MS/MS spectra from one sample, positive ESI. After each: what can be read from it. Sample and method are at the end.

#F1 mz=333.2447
95.084/225(C7H11+) 109.065/948(C7H9O+) 110.068/203 121.066/1000(C8H9O+) 121.101/180(C9H13+)
123.080/194(C8H11O+) 129.070/166(C10H9+) 131.086/326(C10H11+) 135.077/267 145.102/173(C11H13+ (loss of C10H20O3))
147.080/215(C10H11O+ (loss of C11H22O2)) 160.143/168 162.946/173 163.111/270(C11H15O+ (loss of C10H18O2)) 165.126/248(C11H17O+ (loss of C10H16O2))
183.113/284 187.145/246 199.150/378(C15H19+ (loss of C6H14O3))
-> Ion formula probably C21H33O3+. Estimated probability 0.57. RT 451 s.
Candidates for C21H32O3 [M+H]+, with the chance of each: CC(O)C1CCC2C3CCC4=CC(=O)CCC4(C)C3C(O)CC12C, p=5%; CC(O)C1(O)CCC2C3CCC4=CC(=O)CCC4(C)C3CCC21C, p=4%; CC1CC2(C)C(=CC1=O)CCC1C2C(O)CC2(C)C1CCC2(C)O, p=3%; COCC12CCC(=O)C=C1CCC1C2CCC2(C)C1CCC2(C)O, p=3%; other, p=85%

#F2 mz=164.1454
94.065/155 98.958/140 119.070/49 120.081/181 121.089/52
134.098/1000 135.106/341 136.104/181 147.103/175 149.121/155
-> Likely formula C11H17N ([M+H]+, ion C11H18N+). Much of the strong signal is not assigned to this ion. RT 495 s.

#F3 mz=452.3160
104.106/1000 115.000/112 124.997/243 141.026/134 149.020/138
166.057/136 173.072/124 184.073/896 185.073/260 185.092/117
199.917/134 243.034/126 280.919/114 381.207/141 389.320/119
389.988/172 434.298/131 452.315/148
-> Tentatively the lipid LPC O-14:1 (C22H46NO6P, [M+H]+). RT 336 s.

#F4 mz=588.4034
104.107/465(C5H14NO+) 145.103/42 146.982/122 164.992/72 314.061/54
323.191/55 341.220/41(C17H35NaO3P+) 383.354/94 384.353/73 405.338/52(C26H45O3+ (loss of C3H15NNaO4P))
415.373/48 437.335/59 452.299/47 527.347/125(C27H53NaO6P+ (loss of C2H7NO)) 529.324/1000(C26H51NaO7P+ (loss of C3H9N))
530.329/175 554.358/44 588.397/212(C29H60NNaO7P+ precursor)
-> Tentatively the lipid LPC 21:0 (C29H60NO7P, [M+Na]+). Estimated probability 0.58. RT 461 s.

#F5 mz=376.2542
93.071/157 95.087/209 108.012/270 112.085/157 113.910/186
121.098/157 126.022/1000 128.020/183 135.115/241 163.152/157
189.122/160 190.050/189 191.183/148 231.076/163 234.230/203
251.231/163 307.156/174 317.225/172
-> Likely the lipid FA 17:1 amide of taurine (C19H37NO4S, [M+H]+). RT 391 s.

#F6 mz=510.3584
104.107/984(C5H14NO+) 105.112/251 107.966/142 113.134/131 125.001/240(C2H6O4P+)
181.027/189 184.075/1000(C12H10NO+) 185.081/144 186.085/129 199.031/133
202.059/135 225.112/133(C12H17O4+) 280.180/262 290.200/173 307.211/147
453.202/153 485.220/135 510.355/396(C25H53NO7P+ precursor)
-> Ion formula probably C25H53NO7P+. Estimated probability 0.80. RT 356 s.

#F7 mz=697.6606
158.972/68 218.928/88 226.956/93 282.728/79 359.217/66
360.325/1000 361.330/140 362.336/71(C22H45NNaO+) 363.294/74(C20H40N2NaO2+) 371.181/93
386.195/63 393.299/72 404.908/72 424.899/72 443.921/94
538.192/65 597.368/80 625.779/83
-> Tentatively the lipid FA 22:1 amide (C22H43NO, [2M+Na]+). This ion alone may not settle the call. Estimated probability 0.78. RT 552 s.

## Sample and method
Study organism: Scleractinia
Acquired on: maXis
Preparation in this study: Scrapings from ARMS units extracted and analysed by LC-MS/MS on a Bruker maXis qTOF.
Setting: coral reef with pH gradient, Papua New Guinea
Material: ARMS unit scrapings
Method: maXis qTOF LC-MS
Dataset: Papua New Guinea pH gradient ARMS
